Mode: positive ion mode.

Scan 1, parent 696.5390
MAJOR (above 40% of base peak): 276.2681 [C19H34N+] | MODERATE (10-40%): 258.2422 [C15H32NO2+] 259.2415 [C19H31+] 262.2524 [C18H32N+] | MINOR (below 10%): 95.0851 96.0803 97.1007 105.0694 108.0804 109.1007 119.0852 121.1009 131.0813 133.1009 135.1165 147.1167 245.2261 247.2416 264.2681 280.2626 294.2785 [C19H36NO+] 324.2891 [C20H38NO2+] 336.2896 354.3001 [C21H40NO3+] 516.4763 [C34H62NO2+] 518.4924 [C34H64NO2+] 534.4883 678.6035
Best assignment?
A weak lead: HexCer 34:3;O2, C40H73NO8, [M+H]+. Estimated probability 0.59. RT = 17.5 min

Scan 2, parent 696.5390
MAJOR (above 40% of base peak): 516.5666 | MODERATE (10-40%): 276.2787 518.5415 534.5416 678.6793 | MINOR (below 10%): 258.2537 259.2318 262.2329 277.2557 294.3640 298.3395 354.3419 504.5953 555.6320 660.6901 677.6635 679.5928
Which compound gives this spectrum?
Reads as inorganic or metal-containing ion. Estimated probability 0.80. RT = 17.5 min

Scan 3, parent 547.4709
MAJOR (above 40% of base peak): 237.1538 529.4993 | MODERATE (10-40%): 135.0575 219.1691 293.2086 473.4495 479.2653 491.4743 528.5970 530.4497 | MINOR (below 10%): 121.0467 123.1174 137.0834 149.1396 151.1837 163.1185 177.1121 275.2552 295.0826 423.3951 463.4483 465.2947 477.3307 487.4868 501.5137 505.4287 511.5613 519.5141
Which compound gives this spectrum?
Tentative composition C35H63O4+. A better scan would help confirm this. Some main peaks are unassigned, so the spectrum may be mixed. RT = 17.5 min

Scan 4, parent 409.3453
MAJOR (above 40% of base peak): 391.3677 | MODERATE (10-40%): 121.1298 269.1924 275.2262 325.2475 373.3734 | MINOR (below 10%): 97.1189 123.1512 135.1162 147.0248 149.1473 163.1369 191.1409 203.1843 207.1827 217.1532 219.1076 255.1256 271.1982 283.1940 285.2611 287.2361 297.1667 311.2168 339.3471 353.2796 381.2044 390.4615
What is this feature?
Ion formula C29H45O+; adduct and structure open. A better scan would help confirm this. Some main peaks are unassigned, so the spectrum may be mixed. RT = 17.5 min

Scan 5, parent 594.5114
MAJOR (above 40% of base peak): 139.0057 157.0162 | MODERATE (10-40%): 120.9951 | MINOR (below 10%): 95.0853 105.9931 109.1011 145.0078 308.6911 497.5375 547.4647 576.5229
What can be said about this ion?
Reads as inorganic or metal-containing ion. A better scan would help confirm this. Estimated probability 0.78. RT = 17.6 min

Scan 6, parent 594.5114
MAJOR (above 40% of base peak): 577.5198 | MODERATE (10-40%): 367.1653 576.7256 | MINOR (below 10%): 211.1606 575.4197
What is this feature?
Reads as inorganic or metal-containing ion. Estimated probability 0.65. RT = 17.6 min

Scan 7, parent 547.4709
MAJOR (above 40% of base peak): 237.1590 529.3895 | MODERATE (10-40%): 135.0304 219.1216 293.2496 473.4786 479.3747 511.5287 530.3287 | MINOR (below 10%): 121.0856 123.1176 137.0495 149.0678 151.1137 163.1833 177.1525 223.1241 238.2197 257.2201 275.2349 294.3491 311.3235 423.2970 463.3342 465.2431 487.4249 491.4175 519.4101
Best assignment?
Ion formula C35H63O4+; adduct and structure open. A better scan would help confirm this. Some main peaks are unassigned, so the spectrum may be mixed. RT = 17.6 min

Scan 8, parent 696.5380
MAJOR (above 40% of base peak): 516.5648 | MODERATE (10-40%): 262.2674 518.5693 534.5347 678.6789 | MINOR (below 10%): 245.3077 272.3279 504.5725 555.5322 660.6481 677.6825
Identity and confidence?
Reads as inorganic or metal-containing ion. Estimated probability 0.80. RT = 17.7 min

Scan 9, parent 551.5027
MAJOR (above 40% of base peak): 95.0850 [C7H11+] 109.1008 [C8H13+] 551.5031 [precursor] | MODERATE (10-40%): 97.1006 [C7H13+] 111.0801 [C7H11O+] 111.1164 [C8H15+] 123.1165 [C9H15+] 135.1163 [C10H15+] 137.1322 [C10H17+] 237.2209 [C16H29O+] 239.2366 [C16H31O+] 495.2657 | MINOR (below 10%): 93.0694 [C7H9+] 121.1007 [C9H13+] 125.1320 [C9H17+] 149.1322 [C11H17+] 151.1477 [C11H19+] 153.1271 [C10H17O+] 163.1478 [C12H19+] 165.1628 [C12H21+] 219.2107 [C16H27+] 221.2254 [C16H29+] 277.1438 291.1222 293.1377 359.1839 427.2460 533.2787
Annotation?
Tentative composition C35H67O4+. A better scan would help confirm this. Estimated probability 0.85. RT = 17.7 min

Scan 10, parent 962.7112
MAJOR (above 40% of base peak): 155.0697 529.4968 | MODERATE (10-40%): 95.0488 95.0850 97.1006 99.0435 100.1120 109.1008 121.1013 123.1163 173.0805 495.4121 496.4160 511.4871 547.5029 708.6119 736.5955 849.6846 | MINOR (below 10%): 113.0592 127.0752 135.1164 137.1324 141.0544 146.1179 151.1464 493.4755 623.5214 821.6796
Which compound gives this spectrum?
Fragments with one fitting formula: 173.0805 C8H13O4+, 155.0697 C8H11O3+, 141.0544 C7H9O3+, 137.1324 C10H17+, 135.1164 C10H15+, 127.0752 C7H11O2+, 123.1163 C9H15+, 121.1013 C9H13+, 113.0592 C6H9O2+, 109.1008 C8H13+, 100.1120 C6H14N+, 99.0435 C5H7O2+, 97.1006 C7H13+, 95.0850 C7H11+, 95.0488 C6H7O+. RT = 17.7 min

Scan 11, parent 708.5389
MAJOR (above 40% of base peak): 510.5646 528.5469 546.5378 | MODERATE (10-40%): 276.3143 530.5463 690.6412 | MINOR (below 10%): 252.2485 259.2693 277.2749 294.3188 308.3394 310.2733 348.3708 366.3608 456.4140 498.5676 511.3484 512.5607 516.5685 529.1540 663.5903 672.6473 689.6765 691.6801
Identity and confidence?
Ion formula C41H74NO8+; adduct and structure open. A better scan would help confirm this. RT = 17.7 min

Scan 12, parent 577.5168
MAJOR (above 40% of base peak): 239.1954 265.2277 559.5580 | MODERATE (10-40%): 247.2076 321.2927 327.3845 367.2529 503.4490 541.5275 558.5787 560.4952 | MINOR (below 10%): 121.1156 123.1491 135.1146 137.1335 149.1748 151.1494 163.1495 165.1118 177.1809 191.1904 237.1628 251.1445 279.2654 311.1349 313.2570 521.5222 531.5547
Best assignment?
Ion formula C37H69O4+; adduct and structure open. A better scan would help confirm this. RT = 17.7 min

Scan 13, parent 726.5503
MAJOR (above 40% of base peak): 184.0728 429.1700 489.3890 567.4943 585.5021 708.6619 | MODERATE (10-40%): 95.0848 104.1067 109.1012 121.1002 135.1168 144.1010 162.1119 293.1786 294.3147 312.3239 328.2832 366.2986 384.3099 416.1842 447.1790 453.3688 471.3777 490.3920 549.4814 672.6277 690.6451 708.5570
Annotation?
Fragments with one fitting formula: 162.1119 C7H16NO3+, 135.1168 C10H15+, 109.1012 C8H13+, 104.1067 C5H14NO+, 95.0848 C7H11+. RT = 17.7 min

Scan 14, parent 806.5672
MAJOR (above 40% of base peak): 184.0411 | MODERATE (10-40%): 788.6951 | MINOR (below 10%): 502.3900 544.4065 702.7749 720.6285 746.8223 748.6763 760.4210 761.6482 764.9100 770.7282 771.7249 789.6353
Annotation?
Tentative composition C46H81NO8P+. RT = 17.8 min

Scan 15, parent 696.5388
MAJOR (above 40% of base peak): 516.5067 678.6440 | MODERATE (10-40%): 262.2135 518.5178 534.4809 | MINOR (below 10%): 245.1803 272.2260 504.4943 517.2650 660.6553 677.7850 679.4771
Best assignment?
Reads as inorganic or metal-containing ion. Estimated probability 0.80. RT = 17.8 min

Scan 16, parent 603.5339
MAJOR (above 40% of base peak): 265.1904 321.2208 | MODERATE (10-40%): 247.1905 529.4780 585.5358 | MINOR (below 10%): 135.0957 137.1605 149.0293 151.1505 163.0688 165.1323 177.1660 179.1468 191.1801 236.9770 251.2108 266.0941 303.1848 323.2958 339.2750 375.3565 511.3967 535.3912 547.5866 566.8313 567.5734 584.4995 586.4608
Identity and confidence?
Ion formula C39H71O4+; adduct and structure open. A better scan would help confirm this. RT = 17.8 min

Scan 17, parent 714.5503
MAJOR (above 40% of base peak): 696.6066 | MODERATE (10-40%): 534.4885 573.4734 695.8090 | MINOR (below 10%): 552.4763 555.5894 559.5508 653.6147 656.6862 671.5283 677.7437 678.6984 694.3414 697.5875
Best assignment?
Tentative composition C40H76NO9+. Some main peaks are unassigned, so the spectrum may be mixed. RT = 17.8 min

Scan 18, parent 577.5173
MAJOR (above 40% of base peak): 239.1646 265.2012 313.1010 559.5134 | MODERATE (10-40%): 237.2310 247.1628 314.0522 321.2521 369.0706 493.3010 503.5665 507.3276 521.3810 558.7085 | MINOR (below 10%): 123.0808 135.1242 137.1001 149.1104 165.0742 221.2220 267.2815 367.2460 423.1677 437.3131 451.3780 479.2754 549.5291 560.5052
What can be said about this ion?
Tentative composition C37H69O4+. RT = 17.9 min

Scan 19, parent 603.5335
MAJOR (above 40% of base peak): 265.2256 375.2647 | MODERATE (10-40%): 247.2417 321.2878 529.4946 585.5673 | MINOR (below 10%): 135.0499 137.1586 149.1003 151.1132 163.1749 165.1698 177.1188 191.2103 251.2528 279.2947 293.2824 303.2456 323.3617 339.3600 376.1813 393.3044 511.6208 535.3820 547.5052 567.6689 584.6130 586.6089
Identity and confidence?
Tentative composition C39H71O4+. Some main peaks are unassigned, so the spectrum may be mixed. RT = 18.0 min

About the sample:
Source given for the study: soil microbial community
Instrument: LTQ Orbitrap Velos Pro
Preparation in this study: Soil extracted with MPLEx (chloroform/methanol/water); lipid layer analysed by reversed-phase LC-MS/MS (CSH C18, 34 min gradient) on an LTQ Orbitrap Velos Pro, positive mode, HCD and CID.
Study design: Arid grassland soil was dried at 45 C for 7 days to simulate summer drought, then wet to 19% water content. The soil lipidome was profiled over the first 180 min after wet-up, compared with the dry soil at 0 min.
Time: 180 min after wet-up
Treatment: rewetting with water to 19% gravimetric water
Material: arid grassland soil
Method: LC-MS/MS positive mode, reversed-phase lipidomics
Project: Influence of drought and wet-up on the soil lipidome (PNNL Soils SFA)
